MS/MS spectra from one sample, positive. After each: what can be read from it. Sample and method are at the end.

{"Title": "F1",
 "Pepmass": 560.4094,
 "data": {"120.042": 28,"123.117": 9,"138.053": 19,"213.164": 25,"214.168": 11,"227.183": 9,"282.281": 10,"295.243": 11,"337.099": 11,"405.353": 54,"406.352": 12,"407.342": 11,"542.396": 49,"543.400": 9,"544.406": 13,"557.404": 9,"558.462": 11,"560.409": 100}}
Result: Tentative composition C37H54NO3+. A better scan would help confirm this. It comes off at 521 s.

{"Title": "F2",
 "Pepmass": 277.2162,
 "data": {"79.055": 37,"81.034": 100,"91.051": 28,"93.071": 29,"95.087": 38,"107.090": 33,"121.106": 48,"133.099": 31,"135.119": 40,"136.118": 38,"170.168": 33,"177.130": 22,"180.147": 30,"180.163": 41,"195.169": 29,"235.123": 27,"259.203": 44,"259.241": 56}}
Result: The ion is C18H29O2+. It comes off at 429 s.

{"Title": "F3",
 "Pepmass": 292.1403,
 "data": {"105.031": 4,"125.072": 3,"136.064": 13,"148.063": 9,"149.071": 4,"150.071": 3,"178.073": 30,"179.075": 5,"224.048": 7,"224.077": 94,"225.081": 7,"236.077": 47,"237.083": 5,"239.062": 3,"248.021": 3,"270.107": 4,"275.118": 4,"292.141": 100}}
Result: Precursor loses C4H8 to 236.077, C5H8 to 224.077. Ranked ion formulas (unconfirmed): C13H26NO2S2+ (44% of fragment height). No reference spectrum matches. It comes off at 137 s.

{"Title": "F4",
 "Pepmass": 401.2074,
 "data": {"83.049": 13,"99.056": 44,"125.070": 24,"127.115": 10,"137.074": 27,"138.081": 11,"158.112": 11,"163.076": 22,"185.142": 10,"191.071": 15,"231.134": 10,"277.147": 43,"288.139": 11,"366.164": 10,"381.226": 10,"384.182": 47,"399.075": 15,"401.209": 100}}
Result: Tentative composition C22H29N2O5+. It comes off at 221 s.

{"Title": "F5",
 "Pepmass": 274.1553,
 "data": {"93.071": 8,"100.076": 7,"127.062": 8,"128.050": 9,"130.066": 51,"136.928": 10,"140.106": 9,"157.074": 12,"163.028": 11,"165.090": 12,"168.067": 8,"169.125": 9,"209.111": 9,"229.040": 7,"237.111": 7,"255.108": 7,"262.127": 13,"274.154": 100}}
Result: Small ions: 130.066 C9H8N+, 128.050 C9H6N+, 100.076 C5H10NO+. Ranked ion formulas (unconfirmed): C15H20N3O2+ (30% of fragment height). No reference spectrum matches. It comes off at 135 s.

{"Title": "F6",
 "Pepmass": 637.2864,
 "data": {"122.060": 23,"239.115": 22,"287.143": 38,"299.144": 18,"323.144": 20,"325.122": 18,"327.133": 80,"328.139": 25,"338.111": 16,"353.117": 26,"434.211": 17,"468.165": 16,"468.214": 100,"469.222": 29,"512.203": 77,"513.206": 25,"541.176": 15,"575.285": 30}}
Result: Small ions: 122.060 C7H8NO+. No formula scored well. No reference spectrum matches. It comes off at 179 s.

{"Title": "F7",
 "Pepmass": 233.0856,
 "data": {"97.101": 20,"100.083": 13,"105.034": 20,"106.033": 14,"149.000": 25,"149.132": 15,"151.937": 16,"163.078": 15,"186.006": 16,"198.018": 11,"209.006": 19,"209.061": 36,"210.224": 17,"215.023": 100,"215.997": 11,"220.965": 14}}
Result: No formula scored well. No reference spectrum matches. It comes off at 781 s.

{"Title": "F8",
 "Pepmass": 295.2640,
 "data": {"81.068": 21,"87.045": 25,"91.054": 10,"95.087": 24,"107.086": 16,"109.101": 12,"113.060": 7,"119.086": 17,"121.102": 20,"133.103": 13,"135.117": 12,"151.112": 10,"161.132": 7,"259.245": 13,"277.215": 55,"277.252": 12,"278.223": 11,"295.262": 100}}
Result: The ion is C19H35O2+. It comes off at 363 s.

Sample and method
Organism: Homo sapiens
Mass spectrometer: maXis
Preparation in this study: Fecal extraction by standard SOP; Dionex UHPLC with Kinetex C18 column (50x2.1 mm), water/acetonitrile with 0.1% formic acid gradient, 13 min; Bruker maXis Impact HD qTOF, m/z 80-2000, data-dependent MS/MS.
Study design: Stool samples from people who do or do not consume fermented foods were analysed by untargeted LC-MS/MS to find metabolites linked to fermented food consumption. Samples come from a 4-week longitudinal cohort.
Material: feces
Title: Danone fermentation study
